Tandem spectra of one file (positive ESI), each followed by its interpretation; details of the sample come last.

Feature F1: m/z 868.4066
70.066,100.0 [C4H8N+] 86.097,13.7 [C5H12N+] 98.061,5.8 [C5H8NO+] 102.056,8.9 [C4H8NO2+] 126.055,5.7 [C6H8NO2+] 195.113,25.1 [C10H15N2O2+] 197.129,4.3 [C10H17N2O2+] 199.108,9.2 [C9H15N2O3+] 216.098,8.2 [C8H14N3O4+] 217.083,6.3 [C8H13N2O5+] 227.103,26.6 [C10H15N2O4+] 278.114,10.2 [C13H16N3O4+] 296.125,19.1 [C13H18N3O5+] 296.162,13.4 [C14H22N3O4+] 324.156,35.1 [C15H22N3O5+]
Result: C37H58N9O15+; most likely C37H57N9O15 as [M+H]+. No structure assigned. It comes off at 4.6 min.

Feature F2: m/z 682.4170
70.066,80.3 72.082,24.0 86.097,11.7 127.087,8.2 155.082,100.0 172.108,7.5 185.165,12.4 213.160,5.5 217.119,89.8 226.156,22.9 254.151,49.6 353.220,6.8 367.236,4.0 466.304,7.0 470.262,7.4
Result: Fragments with one fitting formula: 172.108 C7H14N3O2+, 155.082 C7H11N2O2+, 127.087 C6H11N2O+, 86.097 C5H12N+. It comes off at 4.7 min.

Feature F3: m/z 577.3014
68.050,4.4 [C4H6N+] 70.066,37.9 [C4H8N+] 72.082,4.8 [C4H10N+] 84.082,4.6 [C5H10N+] 86.061,52.5 [C4H8NO+] 86.097,18.6 [C5H12N+] 101.072,5.2 [C4H9N2O+] 110.072,6.5 [C5H8N3+] 116.071,6.5 [C5H10NO2+] 120.081,89.2 [C8H10N+] 129.103,4.6 [C6H13N2O+] 132.102,4.3 [C6H14NO2+] 143.082,38.6 [C6H11N2O2+] 171.077,100.0 [C7H11N2O3+] 177.103,14.9 [C10H13N2O+] 188.104,12.9 [C7H14N3O3+] 205.098,6.4 [C11H13N2O2+] 279.171,18.5 [C15H23N2O3+] 290.151,6.8 [C15H20N3O3+] 318.146,22.2 [C16H20N3O4+] 449.240,23.6 [C22H33N4O6+]
Result: Tentative composition C27H41N6O8+. The call may need more than this one scan. It comes off at 4.6 min.

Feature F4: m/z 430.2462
70.066,26.2 [C4H8N+] 72.082,4.6 [C4H10N+] 81.071,9.4 [C6H9+] 84.082,10.4 [C5H10N+] 86.097,13.6 [C5H12N+] 99.045,5.3 [C5H7O2+] 102.092,10.5 [C5H12NO+] 110.072,4.3 115.040,14.2 [C5H7O3+] 116.071,4.3 [C5H10NO2+] 123.117,27.8 [C9H15+] 159.066,27.5 [C7H11O4+] 216.124,100.0 [C10H18NO4+] 430.246,16.8 [C21H36NO8+ (precursor)]
Result: Tentative composition C21H36NO8+. It comes off at 4.6 min.
Chance of each structure for C21H35NO8 [M+H]+: CC1(C)CC(OC(=O)CCCC(=O)O)CC(C)(C)N1CCOC(=O)CCCC(=O)O (in silico): 14%; none of these: 86%

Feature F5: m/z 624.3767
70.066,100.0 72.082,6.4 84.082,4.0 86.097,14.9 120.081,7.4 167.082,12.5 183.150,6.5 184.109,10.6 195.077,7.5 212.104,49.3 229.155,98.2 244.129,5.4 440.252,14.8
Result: Fragments with one fitting formula: 167.082 C8H11N2O2+, 120.081 C8H10N+, 86.097 C5H12N+. It comes off at 4.7 min.

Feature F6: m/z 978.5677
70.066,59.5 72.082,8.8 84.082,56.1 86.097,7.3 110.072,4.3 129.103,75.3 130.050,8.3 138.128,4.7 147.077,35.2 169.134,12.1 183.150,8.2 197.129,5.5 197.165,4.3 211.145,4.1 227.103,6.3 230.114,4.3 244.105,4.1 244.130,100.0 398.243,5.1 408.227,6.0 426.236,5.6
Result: Fragments with one fitting formula: 169.134 C9H17N2O+, 147.077 C5H11N2O3+, 130.050 C5H8NO3+, 129.103 C6H13N2O+, 86.097 C5H12N+, 84.082 C5H10N+. It comes off at 4.7 min.

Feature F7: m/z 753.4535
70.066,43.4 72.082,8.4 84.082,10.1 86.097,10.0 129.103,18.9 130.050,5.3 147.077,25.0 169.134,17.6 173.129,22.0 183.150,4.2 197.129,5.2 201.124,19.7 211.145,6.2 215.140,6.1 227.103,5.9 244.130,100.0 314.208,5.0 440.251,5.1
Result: Fragments with one fitting formula: 173.129 C8H17N2O2+, 169.134 C9H17N2O+, 147.077 C5H11N2O3+, 130.050 C5H8NO3+, 129.103 C6H13N2O+, 86.097 C5H12N+, 84.082 C5H10N+. It comes off at 4.7 min.

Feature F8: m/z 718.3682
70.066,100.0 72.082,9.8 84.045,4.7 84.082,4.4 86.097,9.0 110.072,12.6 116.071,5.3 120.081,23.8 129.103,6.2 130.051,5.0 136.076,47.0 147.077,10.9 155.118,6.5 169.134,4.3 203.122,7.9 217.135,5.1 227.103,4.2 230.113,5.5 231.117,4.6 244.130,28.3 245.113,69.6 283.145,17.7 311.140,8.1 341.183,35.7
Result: Fragments with one fitting formula: 155.118 C8H15N2O+, 147.077 C5H11N2O3+, 136.076 C8H10NO+, 129.103 C6H13N2O+, 120.081 C8H10N+, 116.071 C5H10NO2+, 110.072 C5H8N3+, 86.097 C5H12N+. It comes off at 4.7 min.

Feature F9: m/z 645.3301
56.050,30.0 [C3H6N+] 61.012,6.3 [C2H5S+] 69.071,6.5 [C5H9+] 70.066,73.7 [C4H8N+] 72.082,8.8 [C4H10N+] 86.097,100.0 [C5H12N+] 104.053,81.1 [C4H10NS+] 129.103,6.6 [C6H13N2O+] 153.103,9.7 [C8H13N2O+] 169.134,4.6 [C9H17N2O+] 171.113,6.8 [C8H15N2O2+] 172.116,9.1 [C9H18NS+] 175.108,6.9 [C7H15N2O3+] 181.098,22.4 [C9H13N2O2+] 199.108,15.6 [C9H15N2O3+] 201.106,10.2 [C9H17N2OS+] 207.101,7.6 209.093,20.2 [C10H13N2O3+] 217.137,56.3 [C10H21N2OS+] 227.103,7.1 [C10H15N2O4+] 229.101,9.3 [C10H17N2O2S+] 245.133,9.2 246.124,4.7 [C13H16N3O2+] 288.192,5.5 [C13H26N3O4+] 340.133,51.3 358.144,5.0 [C15H24N3O5S+] 425.223,11.0
Result: Tentative composition C28H49N6O9S+. It comes off at 4.8 min.
Chance of each structure for C28H48N6O9S [M+H]+: CCC(C)C(NC(=O)C(CCSC)NC(=O)C1CCCN1C(=O)C(N)CCC(=O)O)C(=O)NCC(=O)NC(C(=O)O)C(C)C: 19%; none of these: 81%

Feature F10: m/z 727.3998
70.066,100.0 [C4H8N+] 72.082,24.3 [C4H10N+] 84.045,6.1 [C4H6NO+] 84.082,6.9 [C5H10N+] 86.061,4.2 [C4H8NO+] 86.097,33.4 [C5H12N+] 102.056,7.3 [C4H8NO2+] 118.087,4.4 [C5H12NO2+] 127.087,18.8 [C6H11N2O+] 141.103,4.9 [C7H13N2O+] 155.082,72.1 [C7H11N2O2+] 169.097,6.6 [C8H13N2O2+] 186.124,28.2 [C8H16N3O2+] 187.072,7.0 [C7H11N2O4+] 197.129,9.6 [C10H17N2O2+] 214.119,9.5 [C9H16N3O3+] 215.139,7.3 [C10H19N2O3+] 231.171,6.8 [C11H23N2O3+] 239.176,4.4 [C13H23N2O2+] 243.134,6.8 [C11H19N2O4+] 256.129,14.4 [C11H18N3O4+] 284.125,84.9 [C12H18N3O5+] 300.155,4.8 369.214,11.2 397.209,17.9 415.221,4.4 514.289,18.1 [C23H40N5O8+]
Result: Tentative composition C32H55N8O11+. It comes off at 4.6 min.

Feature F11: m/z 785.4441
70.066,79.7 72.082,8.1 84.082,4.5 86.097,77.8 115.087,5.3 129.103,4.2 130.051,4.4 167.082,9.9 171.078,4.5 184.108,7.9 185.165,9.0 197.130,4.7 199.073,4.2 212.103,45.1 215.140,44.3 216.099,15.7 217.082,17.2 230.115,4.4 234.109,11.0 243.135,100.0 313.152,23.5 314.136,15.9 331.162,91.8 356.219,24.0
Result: Fragments with one fitting formula: 167.082 C8H11N2O2+, 115.087 C5H11N2O+, 86.097 C5H12N+. It comes off at 4.7 min.

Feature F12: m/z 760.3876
70.066,83.9 [C4H8N+] 86.097,4.2 [C5H12N+] 120.081,12.0 [C8H10N+] 141.103,9.3 [C7H13N2O+] 169.098,9.8 [C8H13N2O2+] 173.129,21.8 [C8H17N2O2+] 201.124,14.4 [C9H17N2O3+] 217.134,26.1 [C13H17N2O+] 245.113,100.0 [C10H17N2O5+]
Result: Tentative composition C36H54N7O11+. It comes off at 4.7 min.

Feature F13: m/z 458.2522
60.057,10.0 70.066,100.0 [C4H8N+] 72.082,7.9 [C4H10N+] 86.097,15.0 [C5H12N+] 112.088,44.3 [C5H10N3+] 115.087,9.8 [C5H11N2O+] 120.081,5.1 [C8H10N+] 127.087,17.2 [C6H11N2O+] 140.082,12.2 [C6H10N3O+] 154.098,11.7 [C7H12N3O+] 155.082,19.7 [C7H11N2O2+] 157.109,29.5 [C6H13N4O+] 169.109,70.2 [C7H13N4O+] 197.104,40.7 [C8H13N4O2+] 214.131,6.9 [C8H16N5O2+] 217.134,14.8 [C13H17N2O+] 311.183,9.4 [C13H23N6O3+] 413.230,12.0 [C21H29N6O3+ (loss of CH3NO)] 430.257,93.0 [C21H32N7O3+ (loss of CO)] 458.252,58.9 [C22H32N7O4+ (precursor)]
Result: Tentative composition C22H32N7O4+. It comes off at 4.6 min.
Chance of each structure for C22H31N7O4 [M+H]+: N=C(N)NCCCC1NC(=O)CNC(=O)C2CCCN2C(=O)C(Cc2ccccc2)NC1=O (in silico): 8%; N=C(N)NCCCC1NC(=O)C(Cc2ccccc2)NC(=O)C2CCCN2C(=O)CNC1=O (in silico): 4%; none of these: 88%

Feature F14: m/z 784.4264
70.066,44.1 [C4H8N+] 72.082,10.6 [C4H10N+] 84.082,4.6 [C5H10N+] 86.061,73.7 [C4H8NO+] 86.097,51.8 [C5H12N+] 110.072,4.2 [C5H8N3+] 127.087,4.3 [C6H11N2O+] 129.103,7.5 [C6H13N2O+] 143.082,35.6 [C6H11N2O2+] 143.118,6.3 [C7H15N2O+] 155.082,6.8 [C7H11N2O2+] 157.098,5.7 [C7H13N2O2+] 171.077,100.0 [C7H11N2O3+] 188.103,23.6 [C7H14N3O3+] 189.087,5.7 [C7H13N2O4+] 189.124,10.3 [C8H17N2O3+] 214.120,6.2 [C9H16N3O3+] 242.114,36.2 [C10H16N3O4+] 270.146,4.7 271.141,5.2 [C11H19N4O4+] 302.172,86.4 [C13H24N3O5+] 313.152,4.4 [C13H21N4O5+] 342.179,5.2 [C14H24N5O5+] 345.178,5.6 [C14H25N4O6+] 370.174,15.7 [C15H24N5O6+] 455.263,7.9 483.258,6.8 [C21H35N6O7+] 543.276,5.0 [C34H39O6+]
Result: Tentative composition C39H58N7O10+. The call may need more than this one scan. It comes off at 4.7 min.

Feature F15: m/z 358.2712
86.097,100.0 [C5H12N+] 199.181,42.2 [C11H23N2O+] 227.176,17.1 [C12H23N2O2+] 245.187,8.9 [C12H25N2O3+]
Result: C18H36N3O4+; most likely C18H35N3O4 as [M+H]+. No structure assigned. It comes off at 4.7 min.
Chance of each structure for C18H35N3O4 [M+H]+: Leu-leu-leu, CC(C)CC(N)C(=O)NC(CC(C)C)C(=O)NC(CC(C)C)C(=O)O: 15%; Ile-Ile-Ile, CCC(C)C(N)C(=O)NC(C(=O)NC(C(=O)O)C(C)CC)C(C)CC: 4%; none of these: 81%

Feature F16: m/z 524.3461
70.066,74.7 [C4H8N+] 72.082,16.5 [C4H10N+] 86.097,13.6 [C5H12N+] 116.071,29.3 [C5H10NO2+] 169.134,100.0 [C9H17N2O+] 185.165,20.0 [C10H21N2O+] 197.129,78.0 [C10H17N2O2+] 213.160,18.6 [C11H21N2O2+] 310.213,13.1 [C16H28N3O3+] 312.192,23.1 [C15H26N3O4+] 409.282,4.0 [C21H37N4O4+]
Result: Tentatively CC(C)CC(NC(=O)C(N)C(C)C)C(=O)N1CCCC1C(=O)NC(C(=O)N1CCCC1C(=O)O)C(C)C or a related isomer (C26H45N5O6, [M+H]+). It comes off at 4.7 min.
Chance of each structure for C26H45N5O6 [M+H]+: CC(C)CC(NC(=O)C(N)C(C)C)C(=O)N1CCCC1C(=O)NC(C(=O)N1CCCC1C(=O)O)C(C)C: 61%; CCC(C)C(NC(=O)C(N)C(C)C)C(=O)N1CCCC1C(=O)NC(C(=O)N1CCCC1C(=O)O)C(C)C (in silico): 3%; none of these: 36%

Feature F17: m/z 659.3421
70.066,100.0 [C4H8N+] 72.082,6.0 [C4H10N+] 120.081,5.8 [C8H10N+] 171.113,4.1 [C8H15N2O2+] 217.134,28.2 [C13H17N2O+] 245.113,95.5 [C8H15N5O4+•] 268.166,5.3 [C13H22N3O3+]
Result: Likely CC(NC(=O)C(N)C(C)C)C(=O)N1CCCC1C(=O)NC(Cc1ccccc1)C(=O)N1CCCC1C(=O)NC(CCC(=O)O)C(=O)O or a close isomer (C32H46N6O9, [M+H]+). It comes off at 4.7 min.
Chance of each structure for C32H46N6O9 [M+H]+: CC(NC(=O)C(N)C(C)C)C(=O)N1CCCC1C(=O)NC(Cc1ccccc1)C(=O)N1CCCC1C(=O)NC(CCC(=O)O)C(=O)O: 74%; none of these: 26%

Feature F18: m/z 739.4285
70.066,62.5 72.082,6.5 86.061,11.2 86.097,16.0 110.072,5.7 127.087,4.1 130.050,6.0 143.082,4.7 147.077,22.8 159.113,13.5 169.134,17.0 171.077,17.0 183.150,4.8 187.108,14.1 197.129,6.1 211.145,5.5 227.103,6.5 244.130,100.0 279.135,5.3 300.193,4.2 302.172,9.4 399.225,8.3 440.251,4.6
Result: Fragments with one fitting formula: 171.077 C7H11N2O3+, 169.134 C9H17N2O+, 159.113 C7H15N2O2+, 147.077 C5H11N2O3+, 130.050 C5H8NO3+, 110.072 C5H8N3+, 86.097 C5H12N+, 86.061 C4H8NO+. It comes off at 4.7 min.

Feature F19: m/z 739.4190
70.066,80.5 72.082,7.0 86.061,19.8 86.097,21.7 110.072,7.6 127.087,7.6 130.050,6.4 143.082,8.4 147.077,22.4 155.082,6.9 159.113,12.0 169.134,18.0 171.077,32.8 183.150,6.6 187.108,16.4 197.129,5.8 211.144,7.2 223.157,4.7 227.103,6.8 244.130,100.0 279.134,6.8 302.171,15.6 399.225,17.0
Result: Fragments with one fitting formula: 171.077 C7H11N2O3+, 169.134 C9H17N2O+, 159.113 C7H15N2O2+, 155.082 C7H11N2O2+, 147.077 C5H11N2O3+, 143.082 C6H11N2O2+, 130.050 C5H8NO3+, 127.087 C6H11N2O+, 110.072 C5H8N3+, 86.097 C5H12N+, 86.061 C4H8NO+. It comes off at 4.8 min.

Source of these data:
Sample origin: Bifidobacterium longum
MS platform: Q Exactive
Method: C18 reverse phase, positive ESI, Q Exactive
Strain: ATCC 15697
Extract: methanol-water 1:1
Time: 24 h
Treatment: no chemical mixture (control)
Title: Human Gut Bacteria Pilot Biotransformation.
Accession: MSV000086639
